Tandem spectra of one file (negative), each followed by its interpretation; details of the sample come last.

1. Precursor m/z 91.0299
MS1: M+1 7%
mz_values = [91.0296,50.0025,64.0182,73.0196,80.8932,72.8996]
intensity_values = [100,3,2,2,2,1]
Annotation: Ion C5H3N2-, likely [M-H]- of C5H4N2; structure open. A better scan would help confirm this. tR 8.0 min. Energy setting: 30.
Structure candidates for C5H4N2 [M-H]-, most likely first: Pyrrole-2-carbonitrile, N#Cc1ccc[nH]1 0.31; 1H-pyrrole-3-carbonitrile, N#Cc1cc[nH]c1 0.05; pent-2-enedinitrile, N#CC=CCC#N 0.03; not listed 0.61

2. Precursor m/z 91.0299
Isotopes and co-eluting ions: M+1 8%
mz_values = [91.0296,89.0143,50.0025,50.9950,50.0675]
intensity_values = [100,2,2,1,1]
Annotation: Best ion formula, uncertain: C5H3N2-. tR 7.8 min. Energy setting: 30.

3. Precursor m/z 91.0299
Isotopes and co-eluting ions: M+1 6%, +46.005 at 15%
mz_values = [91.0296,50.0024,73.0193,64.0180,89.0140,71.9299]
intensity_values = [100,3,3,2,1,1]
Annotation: Ion formula C5H3N2-; adduct and structure open. A better scan would help confirm this. tR 6.1 min. Energy setting: 30.

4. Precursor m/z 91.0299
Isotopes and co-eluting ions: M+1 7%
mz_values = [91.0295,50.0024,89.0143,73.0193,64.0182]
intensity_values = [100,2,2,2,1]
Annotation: Ion formula C5H3N2-; adduct and structure open. A better scan would help confirm this. tR 8.3 min. Energy setting: 30.

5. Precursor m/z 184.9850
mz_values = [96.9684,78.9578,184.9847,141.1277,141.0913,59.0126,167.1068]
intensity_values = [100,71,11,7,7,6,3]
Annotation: Tentatively 3-phosphoglyceric acid, O=C(O)C(O)COP(=O)(O)O (C3H7O7P, [M-H]-). The spectrum may be mixed. tR 5.4 min. Energy setting: 30.
Structure candidates for C3H7O7P [M-H]-, most likely first: 3-phosphoglyceric acid, O=C(O)C(O)COP(=O)(O)O 0.57; 2-phosphoglyceric acid, O=C(O)C(CO)OP(=O)(O)O 0.22; phosphono 2,3-dihydroxypropanoate, O=C(OP(=O)(O)O)C(O)CO 0.03; not listed 0.18

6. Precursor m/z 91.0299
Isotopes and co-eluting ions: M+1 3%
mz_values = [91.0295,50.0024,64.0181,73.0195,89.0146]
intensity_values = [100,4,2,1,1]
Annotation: Fragments: 64.0181 C4H2N-, 50.0024 C3N-. Best ion formula, uncertain: C5H3N2-. tR 6.7 min. Energy setting: 30.
Structure candidates for C5H4N2 [M-H]-, most likely first: Pyrrole-2-carbonitrile, N#Cc1ccc[nH]1 0.26; pent-2-enedinitrile, N#CC=CCC#N 0.06; 1H-pyrrole-3-carbonitrile, N#Cc1cc[nH]c1 0.05; not listed 0.63

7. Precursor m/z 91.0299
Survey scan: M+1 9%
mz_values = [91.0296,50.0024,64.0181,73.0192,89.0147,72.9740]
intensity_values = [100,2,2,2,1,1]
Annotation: Ion C5H3N2-, likely [M-H]- of C5H4N2; structure open. A better scan would help confirm this. tR 7.2 min. Energy setting: 30.
Structure candidates for C5H4N2 [M-H]-, most likely first: Pyrrole-2-carbonitrile, N#Cc1ccc[nH]1 0.31; 1H-pyrrole-3-carbonitrile, N#Cc1cc[nH]c1 0.05; pent-2-enedinitrile, N#CC=CCC#N 0.03; not listed 0.61

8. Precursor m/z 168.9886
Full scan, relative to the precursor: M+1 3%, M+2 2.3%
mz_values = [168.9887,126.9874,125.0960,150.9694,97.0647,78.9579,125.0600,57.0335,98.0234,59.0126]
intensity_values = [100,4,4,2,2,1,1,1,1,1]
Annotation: Reads as inorganic or metal-containing ion. A better scan would help confirm this. tR 7.1 min. Energy setting: 30.

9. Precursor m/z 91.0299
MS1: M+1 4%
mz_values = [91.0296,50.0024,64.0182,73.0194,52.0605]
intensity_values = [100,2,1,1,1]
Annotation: Ion C5H3N2-, likely [M-H]- of C5H4N2; structure open. A better scan would help confirm this. tR 7.4 min. Energy setting: 30.
Structure candidates for C5H4N2 [M-H]-, most likely first: Pyrrole-2-carbonitrile, N#Cc1ccc[nH]1 0.31; 1H-pyrrole-3-carbonitrile, N#Cc1cc[nH]c1 0.05; pent-2-enedinitrile, N#CC=CCC#N 0.03; not listed 0.61

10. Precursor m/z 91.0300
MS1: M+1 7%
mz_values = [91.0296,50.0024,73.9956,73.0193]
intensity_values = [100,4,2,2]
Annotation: Ion C5H3N2-, likely [M-H]- of C5H4N2; structure open. A better scan would help confirm this. tR 8.1 min. Energy setting: 30.
Structure candidates for C5H4N2 [M-H]-, most likely first: Pyrrole-2-carbonitrile, N#Cc1ccc[nH]1 0.18; 1H-pyrrole-3-carbonitrile, N#Cc1cc[nH]c1 0.08; not listed 0.74

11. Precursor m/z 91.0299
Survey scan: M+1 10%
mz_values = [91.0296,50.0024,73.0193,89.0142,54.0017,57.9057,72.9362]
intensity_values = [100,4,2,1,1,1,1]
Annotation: Ion formula C5H3N2-; adduct and structure open. A better scan would help confirm this. tR 6.9 min. Energy setting: 30.

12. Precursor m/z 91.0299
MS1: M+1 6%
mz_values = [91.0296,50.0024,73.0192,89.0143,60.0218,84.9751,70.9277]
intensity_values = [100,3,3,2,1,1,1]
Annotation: Ion formula C5H3N2-; adduct and structure open. A better scan would help confirm this. tR 7.3 min. Energy setting: 30.

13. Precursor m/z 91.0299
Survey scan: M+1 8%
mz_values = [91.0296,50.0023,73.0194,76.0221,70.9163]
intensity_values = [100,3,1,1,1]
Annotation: Ion formula C5H3N2-; adduct and structure open. A better scan would help confirm this. tR 7.9 min. Energy setting: 30.

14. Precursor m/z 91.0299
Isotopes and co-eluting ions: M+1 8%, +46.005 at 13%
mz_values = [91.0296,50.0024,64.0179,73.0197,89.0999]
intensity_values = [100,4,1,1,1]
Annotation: Ion C5H3N2-, likely [M-H]- of C5H4N2; structure open. A better scan would help confirm this. tR 6.3 min. Energy setting: 30.
Structure candidates for C5H4N2 [M-H]-, most likely first: Pyrrole-2-carbonitrile, N#Cc1ccc[nH]1 0.21; 1H-pyrrole-3-carbonitrile, N#Cc1cc[nH]c1 0.09; not listed 0.70

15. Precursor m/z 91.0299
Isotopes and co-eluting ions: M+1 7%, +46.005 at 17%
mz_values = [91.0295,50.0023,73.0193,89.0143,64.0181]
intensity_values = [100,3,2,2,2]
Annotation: Peaks explained: 64.0181 C4H2N-, 50.0023 C3N-. Best ion formula, uncertain: C5H3N2-. tR 5.9 min. Energy setting: 30.
Structure candidates for C5H4N2 [M-H]-, most likely first: Pyrrole-2-carbonitrile, N#Cc1ccc[nH]1 0.26; pent-2-enedinitrile, N#CC=CCC#N 0.06; 1H-pyrrole-3-carbonitrile, N#Cc1cc[nH]c1 0.05; not listed 0.63

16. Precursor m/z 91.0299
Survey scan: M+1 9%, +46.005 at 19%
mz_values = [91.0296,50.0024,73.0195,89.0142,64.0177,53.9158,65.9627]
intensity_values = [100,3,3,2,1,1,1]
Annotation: Ion formula C5H3N2-; adduct and structure open. A better scan would help confirm this. tR 6.0 min. Energy setting: 30.

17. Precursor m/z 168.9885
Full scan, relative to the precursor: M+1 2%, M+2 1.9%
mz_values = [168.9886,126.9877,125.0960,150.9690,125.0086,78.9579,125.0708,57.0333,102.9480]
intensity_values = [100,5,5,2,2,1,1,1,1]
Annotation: Reads as inorganic or metal-containing ion. A better scan would help confirm this. tR 6.9 min. Energy setting: 30.

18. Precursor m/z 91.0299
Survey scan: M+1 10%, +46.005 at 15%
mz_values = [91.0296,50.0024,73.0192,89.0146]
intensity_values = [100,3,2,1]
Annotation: Ion C5H3N2-, likely [M-H]- of C5H4N2; structure open. A better scan would help confirm this. tR 5.8 min. Energy setting: 30.
Structure candidates for C5H4N2 [M-H]-, most likely first: Pyrrole-2-carbonitrile, N#Cc1ccc[nH]1 0.21; 1H-pyrrole-3-carbonitrile, N#Cc1cc[nH]c1 0.09; not listed 0.70

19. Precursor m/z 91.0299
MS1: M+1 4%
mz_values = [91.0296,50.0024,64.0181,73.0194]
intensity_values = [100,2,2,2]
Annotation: Ion C5H3N2-, likely [M-H]- of C5H4N2; structure open. A better scan would help confirm this. tR 8.2 min. Energy setting: 30.

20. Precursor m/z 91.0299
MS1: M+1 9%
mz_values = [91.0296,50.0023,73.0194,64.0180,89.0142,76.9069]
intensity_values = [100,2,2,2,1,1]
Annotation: Ion formula C5H3N2-; adduct and structure open. A better scan would help confirm this. tR 5.6 min. Energy setting: 30.

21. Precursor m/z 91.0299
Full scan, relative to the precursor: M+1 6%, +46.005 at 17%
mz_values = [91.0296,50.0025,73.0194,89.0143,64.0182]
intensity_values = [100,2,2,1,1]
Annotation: Ion C5H3N2-, likely [M-H]- of C5H4N2; structure open. A better scan would help confirm this. tR 5.7 min. Energy setting: 30.
Structure candidates for C5H4N2 [M-H]-, most likely first: Pyrrole-2-carbonitrile, N#Cc1ccc[nH]1 0.21; 1H-pyrrole-3-carbonitrile, N#Cc1cc[nH]c1 0.09; not listed 0.70

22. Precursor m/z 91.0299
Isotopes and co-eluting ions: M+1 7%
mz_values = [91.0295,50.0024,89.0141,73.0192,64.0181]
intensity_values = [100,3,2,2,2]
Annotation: Best ion formula, uncertain: C5H3N2-. tR 7.1 min. Energy setting: 30.
Structure candidates for C5H4N2 [M-H]-, most likely first: Pyrrole-2-carbonitrile, N#Cc1ccc[nH]1 0.26; pent-2-enedinitrile, N#CC=CCC#N 0.06; 1H-pyrrole-3-carbonitrile, N#Cc1cc[nH]c1 0.05; not listed 0.63

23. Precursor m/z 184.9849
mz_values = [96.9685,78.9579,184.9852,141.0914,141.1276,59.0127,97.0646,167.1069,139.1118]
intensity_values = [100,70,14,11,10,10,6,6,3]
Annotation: Reads as inorganic or metal-containing ion. The spectrum may be mixed. tR 5.4 min. Energy setting: 30.

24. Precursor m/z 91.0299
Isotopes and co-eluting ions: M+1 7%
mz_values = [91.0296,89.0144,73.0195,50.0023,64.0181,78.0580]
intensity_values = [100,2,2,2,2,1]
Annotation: Ion formula C5H3N2-; adduct and structure open. A better scan would help confirm this. tR 7.6 min. Energy setting: 30.

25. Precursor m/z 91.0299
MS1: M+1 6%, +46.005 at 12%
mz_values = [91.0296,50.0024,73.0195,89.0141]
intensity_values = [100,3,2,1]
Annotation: Ion formula C5H3N2-; adduct and structure open. A better scan would help confirm this. tR 6.3 min. Energy setting: 30.

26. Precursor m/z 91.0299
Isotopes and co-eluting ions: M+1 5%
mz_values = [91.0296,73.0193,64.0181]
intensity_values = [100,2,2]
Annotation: Ion formula C5H3N2-; adduct and structure open. A better scan would help confirm this. tR 7.0 min. Energy setting: 30.

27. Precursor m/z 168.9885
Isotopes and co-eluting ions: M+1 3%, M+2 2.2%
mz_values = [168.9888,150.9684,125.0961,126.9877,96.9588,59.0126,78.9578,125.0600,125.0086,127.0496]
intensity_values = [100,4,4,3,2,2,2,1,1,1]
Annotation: Reads as inorganic or metal-containing ion. A better scan would help confirm this. tR 6.8 min. Energy setting: 30.

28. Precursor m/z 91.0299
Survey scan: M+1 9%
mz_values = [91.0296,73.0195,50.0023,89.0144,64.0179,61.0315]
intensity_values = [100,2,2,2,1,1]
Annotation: Ion formula C5H3N2-; adduct and structure open. A better scan would help confirm this. tR 6.6 min. Energy setting: 30.

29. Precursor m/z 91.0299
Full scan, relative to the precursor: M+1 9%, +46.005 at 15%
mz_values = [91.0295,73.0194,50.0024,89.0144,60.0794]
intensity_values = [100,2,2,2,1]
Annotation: Best ion formula, uncertain: C5H3N2-. A better scan would help confirm this. tR 6.5 min. Energy setting: 30.

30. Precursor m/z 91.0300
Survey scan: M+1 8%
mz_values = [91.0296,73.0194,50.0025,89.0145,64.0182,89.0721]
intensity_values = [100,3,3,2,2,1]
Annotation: Best ion formula, uncertain: C5H3N2-. A better scan would help confirm this. tR 8.6 min. Energy setting: 30.

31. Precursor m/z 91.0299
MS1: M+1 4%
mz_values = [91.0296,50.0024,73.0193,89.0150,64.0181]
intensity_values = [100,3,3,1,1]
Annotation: Ion C5H3N2-, likely [M-H]- of C5H4N2; structure open. A better scan would help confirm this. tR 6.8 min. Energy setting: 30.
Structure candidates for C5H4N2 [M-H]-, most likely first: Pyrrole-2-carbonitrile, N#Cc1ccc[nH]1 0.17; 1H-pyrrole-3-carbonitrile, N#Cc1cc[nH]c1 0.04; pent-2-enedinitrile, N#CC=CCC#N 0.04; not listed 0.75

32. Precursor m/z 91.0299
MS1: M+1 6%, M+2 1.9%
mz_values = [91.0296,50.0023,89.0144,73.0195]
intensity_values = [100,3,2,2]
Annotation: Ion formula C5H3N2-; adduct and structure open. A better scan would help confirm this. tR 7.5 min. Energy setting: 30.

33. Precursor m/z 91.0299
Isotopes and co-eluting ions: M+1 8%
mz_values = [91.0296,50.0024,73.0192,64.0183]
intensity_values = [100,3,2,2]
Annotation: Ion C5H3N2-, likely [M-H]- of C5H4N2; structure open. A better scan would help confirm this. tR 8.3 min. Energy setting: 30.
Structure candidates for C5H4N2 [M-H]-, most likely first: Pyrrole-2-carbonitrile, N#Cc1ccc[nH]1 0.31; 1H-pyrrole-3-carbonitrile, N#Cc1cc[nH]c1 0.05; pent-2-enedinitrile, N#CC=CCC#N 0.03; not listed 0.61

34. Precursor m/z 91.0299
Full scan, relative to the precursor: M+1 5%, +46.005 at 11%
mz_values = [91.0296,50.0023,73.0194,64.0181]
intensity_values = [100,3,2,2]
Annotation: Ion C5H3N2-, likely [M-H]- of C5H4N2; structure open. A better scan would help confirm this. tR 6.2 min. Energy setting: 30.
Structure candidates for C5H4N2 [M-H]-, most likely first: Pyrrole-2-carbonitrile, N#Cc1ccc[nH]1 0.31; 1H-pyrrole-3-carbonitrile, N#Cc1cc[nH]c1 0.05; pent-2-enedinitrile, N#CC=CCC#N 0.03; not listed 0.61

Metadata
Source: Homo sapiens
MS platform: Thermo Q Exactive Plus Orbitrap
Preparation in this study: Cells quenched on dry ice with acidified ACN/MeOH/water plus 15N5-ADP; HILIC amide column, Q Exactive Plus, negative mode, full MS 60-900 m/z with data-dependent MS2.
Method: HILIC amide, negative mode, 1,2-13C-glucose labelling
Material: cultured cells
Genotype: wild type
Treatment: KEAP1 inhibitor
Strain: H441
Data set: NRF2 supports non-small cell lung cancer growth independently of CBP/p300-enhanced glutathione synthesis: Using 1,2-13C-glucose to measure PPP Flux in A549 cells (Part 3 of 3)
